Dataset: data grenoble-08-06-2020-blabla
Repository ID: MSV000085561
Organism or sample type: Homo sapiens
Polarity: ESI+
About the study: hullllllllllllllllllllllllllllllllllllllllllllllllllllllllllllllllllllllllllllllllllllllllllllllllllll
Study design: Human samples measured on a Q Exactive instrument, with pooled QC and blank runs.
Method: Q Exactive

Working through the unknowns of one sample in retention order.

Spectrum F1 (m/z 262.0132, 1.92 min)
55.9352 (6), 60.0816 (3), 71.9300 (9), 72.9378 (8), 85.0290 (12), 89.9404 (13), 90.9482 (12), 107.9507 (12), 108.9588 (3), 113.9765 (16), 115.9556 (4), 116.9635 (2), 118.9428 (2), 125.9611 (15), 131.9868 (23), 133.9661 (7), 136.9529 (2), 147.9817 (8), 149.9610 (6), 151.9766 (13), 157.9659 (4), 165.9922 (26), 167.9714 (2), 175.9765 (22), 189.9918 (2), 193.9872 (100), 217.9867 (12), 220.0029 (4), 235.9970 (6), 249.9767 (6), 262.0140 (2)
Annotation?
Likely inorganic or metal-containing ion. Confidence 0.80.

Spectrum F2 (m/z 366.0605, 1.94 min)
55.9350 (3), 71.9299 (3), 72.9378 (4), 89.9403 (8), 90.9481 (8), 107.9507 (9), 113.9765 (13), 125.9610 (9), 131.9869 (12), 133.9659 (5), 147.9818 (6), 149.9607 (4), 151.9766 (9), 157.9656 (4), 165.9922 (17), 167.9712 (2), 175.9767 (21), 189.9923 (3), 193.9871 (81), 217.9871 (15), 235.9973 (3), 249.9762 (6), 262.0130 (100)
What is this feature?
Likely inorganic or metal-containing ion. Confidence 0.80.

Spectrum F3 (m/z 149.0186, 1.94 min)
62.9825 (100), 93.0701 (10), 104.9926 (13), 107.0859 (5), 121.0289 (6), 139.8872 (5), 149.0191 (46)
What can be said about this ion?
Likely inorganic or metal-containing ion. A better scan would help confirm this. Confidence 0.78.

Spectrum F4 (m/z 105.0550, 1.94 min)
53.0393 (10), 58.0659 (9), 59.0693 (29), 69.0341 (18, C4H5O+ (loss of 2 H2O)), 71.0299 (5), 79.0549 (10), 86.9936 (6), 87.0446 (100, C4H7O2+ (loss of H2O)), 95.0493 (6), 100.0247 (5), 103.0546 (8)
Best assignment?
C4H9O3+; most likely C4H8O3 as [M+H]+. No structure assigned. Confidence 0.75.
Structure candidates for C4H8O3 [M+H]+, most likely first: 4-Hydroxybutyric acid, O=C(O)CCCO, p=0.12; something else, p=0.88

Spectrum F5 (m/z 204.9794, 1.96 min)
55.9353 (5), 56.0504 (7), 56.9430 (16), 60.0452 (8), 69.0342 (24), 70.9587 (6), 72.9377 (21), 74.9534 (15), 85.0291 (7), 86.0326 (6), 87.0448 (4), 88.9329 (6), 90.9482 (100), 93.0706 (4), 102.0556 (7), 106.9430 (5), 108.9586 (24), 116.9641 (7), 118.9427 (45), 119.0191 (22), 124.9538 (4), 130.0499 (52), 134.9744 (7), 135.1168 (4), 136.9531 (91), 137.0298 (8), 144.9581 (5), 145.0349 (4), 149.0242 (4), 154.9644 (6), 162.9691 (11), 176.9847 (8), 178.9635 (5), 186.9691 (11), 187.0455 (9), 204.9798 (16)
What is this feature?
Likely inorganic or metal-containing ion. Confidence 0.80.

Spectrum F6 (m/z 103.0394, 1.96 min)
56.9655 (4), 57.0343 (13, C3H5O+ (loss of CH2O2)), 57.0537 (2), 58.0376 (4), 58.0658 (6), 60.0452 (3), 72.0450 (4), 72.0815 (2), 75.0447 (2), 84.9601 (10), 85.0289 (100, C4H5O2+ (loss of H2O)), 86.0323 (36), 86.0607 (12), 88.0715 (3), 103.0393 (56, C4H7O3+ precursor)
Identity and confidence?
Tentative composition C4H7O3+. Confidence 0.58.

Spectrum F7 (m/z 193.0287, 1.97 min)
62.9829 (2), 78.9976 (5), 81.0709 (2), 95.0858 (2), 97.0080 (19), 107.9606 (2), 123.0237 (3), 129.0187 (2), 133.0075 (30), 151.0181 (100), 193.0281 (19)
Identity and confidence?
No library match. No formula scored well. Neutral losses: C2H2O to 151.0181, C2H4O2 to 133.0075.

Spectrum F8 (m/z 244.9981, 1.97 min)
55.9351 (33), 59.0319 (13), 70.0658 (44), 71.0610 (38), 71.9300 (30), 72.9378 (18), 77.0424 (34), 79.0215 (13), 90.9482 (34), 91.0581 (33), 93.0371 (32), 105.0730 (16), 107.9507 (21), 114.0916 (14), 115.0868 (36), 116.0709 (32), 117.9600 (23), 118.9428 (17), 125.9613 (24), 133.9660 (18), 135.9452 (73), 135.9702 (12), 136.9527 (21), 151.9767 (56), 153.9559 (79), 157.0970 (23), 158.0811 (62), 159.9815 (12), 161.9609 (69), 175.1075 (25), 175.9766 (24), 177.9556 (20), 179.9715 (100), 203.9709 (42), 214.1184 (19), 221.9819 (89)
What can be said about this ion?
Likely inorganic or metal-containing ion. Confidence 0.80.

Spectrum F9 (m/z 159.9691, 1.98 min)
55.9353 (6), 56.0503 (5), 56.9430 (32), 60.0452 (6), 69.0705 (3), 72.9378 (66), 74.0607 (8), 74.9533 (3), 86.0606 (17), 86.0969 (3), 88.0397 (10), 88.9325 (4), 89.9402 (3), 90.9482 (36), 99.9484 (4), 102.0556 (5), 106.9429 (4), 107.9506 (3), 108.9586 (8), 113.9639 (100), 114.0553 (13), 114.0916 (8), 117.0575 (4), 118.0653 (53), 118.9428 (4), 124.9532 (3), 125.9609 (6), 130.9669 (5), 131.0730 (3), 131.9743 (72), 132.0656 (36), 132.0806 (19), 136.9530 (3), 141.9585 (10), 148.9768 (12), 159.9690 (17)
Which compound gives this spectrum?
Likely inorganic or metal-containing ion. Confidence 0.80.

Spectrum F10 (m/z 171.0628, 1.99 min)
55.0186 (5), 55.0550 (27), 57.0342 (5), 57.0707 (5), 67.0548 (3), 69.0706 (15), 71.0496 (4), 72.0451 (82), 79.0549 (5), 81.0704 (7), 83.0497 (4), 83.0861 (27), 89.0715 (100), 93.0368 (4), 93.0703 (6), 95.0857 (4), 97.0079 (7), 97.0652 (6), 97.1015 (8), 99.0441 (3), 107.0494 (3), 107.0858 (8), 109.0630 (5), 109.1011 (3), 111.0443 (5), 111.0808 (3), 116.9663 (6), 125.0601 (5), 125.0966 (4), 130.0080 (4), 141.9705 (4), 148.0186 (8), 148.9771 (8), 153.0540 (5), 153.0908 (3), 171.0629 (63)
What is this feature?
C6H12NaO4+; most likely C6H12O4 as [M+Na]+. No structure assigned.

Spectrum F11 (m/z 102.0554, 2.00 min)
56.0503 (8, C3H6N+ (loss of CH2O2)), 56.9656 (5), 57.0343 (14, C3H5O+ (loss of CH3NO)), 60.0452 (12, C2H6NO+ (loss of C2H2O)), 74.0607 (4), 79.0185 (3), 84.0450 (11, C4H6NO+ (loss of H2O)), 85.0290 (100, C4H5O2+ (loss of NH3)), 87.0684 (6), 88.0237 (2), 97.0081 (4), 102.0553 (23, C4H8NO2+ precursor)
What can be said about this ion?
C4H8NO2+; most likely C4H7NO2 as [M+H]+. No structure assigned. Confidence 0.75.
Structure candidates for C4H7NO2 [M+H]+, most likely first: Acetoacetamide, CC(=O)CC(N)=O, p=0.27; something else, p=0.73

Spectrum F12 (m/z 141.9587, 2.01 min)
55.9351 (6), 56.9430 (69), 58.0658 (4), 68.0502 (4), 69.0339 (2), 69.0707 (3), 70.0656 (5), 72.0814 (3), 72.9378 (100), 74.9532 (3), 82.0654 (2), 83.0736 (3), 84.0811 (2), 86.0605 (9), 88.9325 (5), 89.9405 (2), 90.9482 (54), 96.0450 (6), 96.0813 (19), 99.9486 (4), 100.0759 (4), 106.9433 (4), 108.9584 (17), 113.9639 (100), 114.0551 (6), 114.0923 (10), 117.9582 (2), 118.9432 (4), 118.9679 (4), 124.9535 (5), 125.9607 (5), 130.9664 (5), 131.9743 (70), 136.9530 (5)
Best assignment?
Likely inorganic or metal-containing ion. Confidence 0.80.

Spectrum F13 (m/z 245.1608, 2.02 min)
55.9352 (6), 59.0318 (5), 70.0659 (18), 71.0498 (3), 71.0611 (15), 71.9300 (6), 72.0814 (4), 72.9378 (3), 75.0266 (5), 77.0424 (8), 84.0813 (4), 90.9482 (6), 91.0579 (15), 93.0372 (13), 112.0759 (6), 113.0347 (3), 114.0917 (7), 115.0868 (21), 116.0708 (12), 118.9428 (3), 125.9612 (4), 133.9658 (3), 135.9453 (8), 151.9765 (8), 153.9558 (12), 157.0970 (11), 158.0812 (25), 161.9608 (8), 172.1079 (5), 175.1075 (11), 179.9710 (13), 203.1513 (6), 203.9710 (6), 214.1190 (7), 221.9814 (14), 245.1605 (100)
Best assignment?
Tentative composition C10H21N4O3+. A better scan would help confirm this.

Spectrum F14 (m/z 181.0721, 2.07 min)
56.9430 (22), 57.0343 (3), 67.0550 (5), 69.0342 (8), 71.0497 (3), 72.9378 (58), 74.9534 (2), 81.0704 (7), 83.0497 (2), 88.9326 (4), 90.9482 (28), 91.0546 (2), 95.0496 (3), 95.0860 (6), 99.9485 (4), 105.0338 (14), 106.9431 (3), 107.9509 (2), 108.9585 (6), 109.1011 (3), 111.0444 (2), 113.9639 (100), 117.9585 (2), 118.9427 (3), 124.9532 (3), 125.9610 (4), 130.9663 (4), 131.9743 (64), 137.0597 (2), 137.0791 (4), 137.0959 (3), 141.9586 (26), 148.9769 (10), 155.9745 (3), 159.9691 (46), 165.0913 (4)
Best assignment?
Ion formula C7H9N4O2+; adduct and structure open. This ion alone may not settle the call. Much of the strong signal is not assigned to this ion.

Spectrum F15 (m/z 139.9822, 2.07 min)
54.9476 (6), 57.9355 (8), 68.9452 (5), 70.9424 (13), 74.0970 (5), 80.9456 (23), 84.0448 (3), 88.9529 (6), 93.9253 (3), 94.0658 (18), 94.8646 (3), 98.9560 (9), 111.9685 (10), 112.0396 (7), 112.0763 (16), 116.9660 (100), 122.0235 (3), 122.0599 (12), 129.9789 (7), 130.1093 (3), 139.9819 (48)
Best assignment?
Likely inorganic or metal-containing ion. Confidence 0.80.
